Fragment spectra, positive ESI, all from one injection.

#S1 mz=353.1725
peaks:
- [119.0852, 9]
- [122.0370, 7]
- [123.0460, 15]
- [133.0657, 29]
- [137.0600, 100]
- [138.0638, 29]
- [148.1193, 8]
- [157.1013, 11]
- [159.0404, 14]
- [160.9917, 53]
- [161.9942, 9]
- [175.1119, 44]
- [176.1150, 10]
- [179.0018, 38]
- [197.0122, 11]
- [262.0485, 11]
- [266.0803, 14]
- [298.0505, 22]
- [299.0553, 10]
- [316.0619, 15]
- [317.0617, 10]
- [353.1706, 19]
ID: [M+Na]+ of C20H26O4; a weak lead is dihydroguaiaretic acid, COc1cc(CC(C)C(C)Cc2ccc(O)c(OC)c2)ccc1O or something close to it. Retention 4.4 min.

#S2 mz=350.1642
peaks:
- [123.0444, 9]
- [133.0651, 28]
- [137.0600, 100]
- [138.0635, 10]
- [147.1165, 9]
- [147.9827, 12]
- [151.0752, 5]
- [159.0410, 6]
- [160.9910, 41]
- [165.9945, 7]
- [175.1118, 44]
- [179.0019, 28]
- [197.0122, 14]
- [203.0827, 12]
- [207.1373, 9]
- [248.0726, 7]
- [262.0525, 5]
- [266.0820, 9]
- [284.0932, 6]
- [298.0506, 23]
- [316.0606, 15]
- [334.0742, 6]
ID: Low-mass fragments fit 147.1165 C11H15+, 137.0600 C8H9O2+, 123.0444 C7H7O2+. Retention 4.4 min.

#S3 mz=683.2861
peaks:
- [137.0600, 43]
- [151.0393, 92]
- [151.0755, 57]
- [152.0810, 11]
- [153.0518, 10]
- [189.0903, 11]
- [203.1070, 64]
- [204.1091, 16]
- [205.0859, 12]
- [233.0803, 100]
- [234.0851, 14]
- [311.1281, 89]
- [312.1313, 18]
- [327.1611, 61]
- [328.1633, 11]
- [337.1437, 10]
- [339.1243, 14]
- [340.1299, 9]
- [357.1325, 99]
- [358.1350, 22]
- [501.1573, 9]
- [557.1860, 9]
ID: Low-mass fragments fit 151.0755 C9H11O2+, 137.0600 C8H9O2+. Retention 4.4 min.

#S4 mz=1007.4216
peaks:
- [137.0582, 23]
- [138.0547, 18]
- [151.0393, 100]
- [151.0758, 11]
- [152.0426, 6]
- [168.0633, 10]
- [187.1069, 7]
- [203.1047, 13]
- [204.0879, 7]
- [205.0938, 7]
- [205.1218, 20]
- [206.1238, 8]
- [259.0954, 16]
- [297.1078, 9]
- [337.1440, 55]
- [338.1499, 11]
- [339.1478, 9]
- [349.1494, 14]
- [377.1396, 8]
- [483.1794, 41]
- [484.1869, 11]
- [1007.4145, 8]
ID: Low-mass fragments fit 151.0758 C9H11O2+, 138.0547 C7H8NO2+. Retention 4.6 min.

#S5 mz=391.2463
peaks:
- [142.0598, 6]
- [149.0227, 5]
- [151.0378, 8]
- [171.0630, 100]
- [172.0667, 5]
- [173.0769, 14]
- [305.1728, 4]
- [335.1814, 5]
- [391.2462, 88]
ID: C21H36NaO5+; most likely C21H36O5 as [M+Na]+. No structure assigned. Retention 4.8 min.
Peak assignments: 391.2462 = precursor | 305.1728 = C16H26NaO4+ loss of C5H10O | 171.0630 = C6H12NaO4+ | 149.0227 = C8H5O3+

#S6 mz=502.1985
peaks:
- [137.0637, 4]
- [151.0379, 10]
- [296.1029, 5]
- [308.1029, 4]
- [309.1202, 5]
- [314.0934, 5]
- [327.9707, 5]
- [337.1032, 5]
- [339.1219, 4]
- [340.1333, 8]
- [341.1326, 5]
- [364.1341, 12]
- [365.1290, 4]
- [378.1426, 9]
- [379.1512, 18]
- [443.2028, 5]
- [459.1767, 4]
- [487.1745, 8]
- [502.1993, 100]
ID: Candidate ion formulas, none certain: C23H33N3NaO6S+ 0.17. Retention 5.1 min.

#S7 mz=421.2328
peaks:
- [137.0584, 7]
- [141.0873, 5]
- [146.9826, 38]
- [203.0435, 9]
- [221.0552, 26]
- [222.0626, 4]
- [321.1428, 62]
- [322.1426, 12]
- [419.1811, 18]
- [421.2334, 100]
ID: C18H39NaO7P+; most likely C18H39O7P as [M+Na]+. No structure assigned. Retention 5.1 min.

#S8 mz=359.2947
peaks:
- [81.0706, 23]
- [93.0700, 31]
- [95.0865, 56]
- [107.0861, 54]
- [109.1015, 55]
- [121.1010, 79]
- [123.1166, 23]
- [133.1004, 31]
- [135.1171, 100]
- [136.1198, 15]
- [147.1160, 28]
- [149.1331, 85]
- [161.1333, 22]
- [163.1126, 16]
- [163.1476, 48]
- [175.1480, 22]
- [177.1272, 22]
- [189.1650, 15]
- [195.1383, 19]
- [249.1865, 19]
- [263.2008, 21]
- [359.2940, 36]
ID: Tentatively Lithocholic acid, CC(CCC(=O)O)C1CCC2C3CCC4CC(O)CCC4(C)C3CCC12C (C24H40O3, [M+H-H2O]+). Retention 5.3 min.
Candidates for C24H40O3 [M+H-H2O]+, with the chance of each: Lithocholic acid, CC(CCC(=O)O)C1CCC2C3CCC4CC(O)CCC4(C)C3CCC12C 0.60 | CC(CCC(=O)O)C1CCC2C3CCC4CCCC(O)C4(C)C3CCC12C 0.04 | 7alpha-Hydroxy-5beta-cholan-24-oic Acid, CC(CCC(=O)O)C1CCC2C3C(O)CC4CCCCC4(C)C3CCC12C 0.03 | not listed 0.33
Peak assignments: 359.2940 = precursor | 263.2008 = C17H27O2+ loss of C7H12 | 195.1383 = C12H19O2+ loss of C12H20 | 177.1272 = C12H17O+ loss of C12H22O | 175.1480 = C13H19+ loss of C11H20O2 | 163.1476 = C12H19+ loss of C12H20O2 | 163.1126 = C11H15O+ loss of C13H24O | 161.1333 = C12H17+ loss of C12H22O2 | 149.1331 = C11H17+ | 147.1160 = C11H15+ | 135.1171 = C10H15+ | 133.1004 = C10H13+ | 123.1166 = C9H15+ | 121.1010 = C9H13+ | 109.1015 = C8H13+ | 107.0861 = C8H11+ | 95.0865 = C7H11+ | 93.0700 = C7H9+ | 81.0706 = C6H9+

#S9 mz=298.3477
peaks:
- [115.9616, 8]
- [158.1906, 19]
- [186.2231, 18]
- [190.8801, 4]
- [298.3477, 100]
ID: Tentative composition C20H44N+. Retention 5.4 min.

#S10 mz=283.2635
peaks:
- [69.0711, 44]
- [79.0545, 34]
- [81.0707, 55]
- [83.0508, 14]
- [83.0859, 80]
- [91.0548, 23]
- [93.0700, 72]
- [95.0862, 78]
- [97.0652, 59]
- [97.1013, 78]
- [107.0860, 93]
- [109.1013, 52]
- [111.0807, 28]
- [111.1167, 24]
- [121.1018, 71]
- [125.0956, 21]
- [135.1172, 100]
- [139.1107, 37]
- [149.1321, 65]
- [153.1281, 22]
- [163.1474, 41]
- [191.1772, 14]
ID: C18H35O2+; most likely C18H34O2 as [M+H]+. No structure assigned. Retention 5.6 min.
Peak assignments: 153.1281 = C10H17O+ loss of C8H18O | 149.1321 = C11H17+ loss of C7H18O2 | 135.1172 = C10H15+ loss of C8H20O2 | 125.0956 = C8H13O+ loss of C10H22O | 121.1018 = C9H13+ loss of C9H22O2 | 111.1167 = C8H15+ loss of C10H20O2 | 111.0807 = C7H11O+ loss of C11H24O | 109.1013 = C8H13+ loss of C10H22O2 | 107.0860 = C8H11+ loss of C10H24O2 | 97.1013 = C7H13+ loss of C11H22O2 | 97.0652 = C6H9O+ loss of C12H26O | 95.0862 = C7H11+ loss of C11H24O2 | 93.0700 = C7H9+ loss of C11H26O2 | 91.0548 = C7H7+ loss of C11H28O2 | 83.0859 = C6H11+ | 81.0707 = C6H9+ | 79.0545 = C6H7+

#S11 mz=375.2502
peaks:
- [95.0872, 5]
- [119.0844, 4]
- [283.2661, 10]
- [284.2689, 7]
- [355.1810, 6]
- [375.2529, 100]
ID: Composition C21H36NaO4+; not identified further. This ion alone may not settle the call. Retention 5.6 min.

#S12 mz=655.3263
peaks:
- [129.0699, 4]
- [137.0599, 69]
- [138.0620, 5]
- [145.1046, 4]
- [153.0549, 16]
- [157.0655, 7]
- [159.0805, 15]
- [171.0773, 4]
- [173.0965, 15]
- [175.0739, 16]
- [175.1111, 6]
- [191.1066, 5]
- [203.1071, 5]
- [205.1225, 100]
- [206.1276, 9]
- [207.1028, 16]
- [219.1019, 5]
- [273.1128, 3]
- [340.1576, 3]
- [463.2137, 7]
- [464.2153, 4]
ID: Tentative composition C40H47O8+. Retention 5.9 min.
Candidates for C40H46O8 [M+H]+, with the chance of each: CCCc1cc(OC)c2c(c1)C(C)C(c1cc(OC)c(O)c(-c3cc(C4Oc5c(OC)cc(CCC)cc5C4C)cc(OC)c3O)c1)O2 0.18 | Argenteane, COc1cc(CC(C)C(C)Cc2ccc3c(c2)OCO3)cc(-c2cc(CC(C)C(C)Cc3ccc4c(c3)OCO4)cc(OC)c2O)c1O 0.06 | not listed 0.76
Peak assignments: 219.1019 = C13H15O3+ | 205.1225 = C13H17O2+ | 203.1071 = C13H15O2+ | 191.1066 = C12H15O2+ | 175.1111 = C12H15O+ | 173.0965 = C12H13O+ | 159.0805 = C11H11O+ | 157.0655 = C11H9O+ | 153.0549 = C8H9O3+ | 137.0599 = C8H9O2+

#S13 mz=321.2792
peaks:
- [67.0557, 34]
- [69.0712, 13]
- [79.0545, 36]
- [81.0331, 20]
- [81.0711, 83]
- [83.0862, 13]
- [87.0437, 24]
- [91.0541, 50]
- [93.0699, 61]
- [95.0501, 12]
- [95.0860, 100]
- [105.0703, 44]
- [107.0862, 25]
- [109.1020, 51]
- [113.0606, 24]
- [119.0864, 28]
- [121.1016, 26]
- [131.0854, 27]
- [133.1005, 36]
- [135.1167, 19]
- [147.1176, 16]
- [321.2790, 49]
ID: Tentatively the lipid FA 21:3 (C21H36O2, [M+H]+). Retention 6.0 min.
Peak assignments: 321.2790 = precursor | 147.1176 = C11H15+ loss of C10H22O2 | 135.1167 = C10H15+ loss of C11H22O2 | 133.1005 = C10H13+ loss of C11H24O2 | 131.0854 = C10H11+ loss of C11H26O2 | 121.1016 = C9H13+ | 119.0864 = C9H11+ | 113.0606 = C6H9O2+ | 109.1020 = C8H13+ | 107.0862 = C8H11+ | 105.0703 = C8H9+ | 95.0860 = C7H11+ | 95.0501 = C6H7O+ | 93.0699 = C7H9+ | 91.0541 = C7H7+ | 87.0437 = C4H7O2+ | 83.0862 = C6H11+ | 81.0331 = C5H5O+ | 79.0545 = C6H7+

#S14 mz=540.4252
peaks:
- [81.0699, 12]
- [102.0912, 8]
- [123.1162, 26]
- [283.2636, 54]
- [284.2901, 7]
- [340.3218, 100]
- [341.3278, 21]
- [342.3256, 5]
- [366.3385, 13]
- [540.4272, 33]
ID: C31H58NO6+; most likely C31H57NO6 as [M+H]+. No structure assigned. Retention 6.1 min.
Candidates for C31H57NO6 [M+H]+, with the chance of each: CCCCCCCCCCCCCCCC(=O)OCCN1C(C)(C)CC(OC(=O)CCC(=O)O)CC1(C)C (in silico) 0.23 | not listed 0.77
Peak assignments: 540.4272 = precursor | 340.3218 = C21H42NO2+ | 283.2636 = C18H35O2+ | 123.1162 = C9H15+ | 102.0912 = C5H12NO+ | 81.0699 = C6H9+

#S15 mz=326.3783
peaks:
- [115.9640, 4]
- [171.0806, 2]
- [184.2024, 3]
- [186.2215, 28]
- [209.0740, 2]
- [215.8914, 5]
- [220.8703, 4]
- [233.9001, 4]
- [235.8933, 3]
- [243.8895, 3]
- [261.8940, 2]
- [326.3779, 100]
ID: [M]+ of C22H48N; a weak lead is Didecyl-dimethylammonium, CCCCCCCCCC[N+](C)(C)CCCCCCCCCC or something close to it. Retention 6.2 min.
Candidates for C22H48N [M]+, with the chance of each: Didecyl-dimethylammonium, CCCCCCCCCC[N+](C)(C)CCCCCCCCCC 0.62 | not listed 0.38
Peak assignments: 326.3779 = precursor | 186.2215 = C12H28N+ loss of C10H20
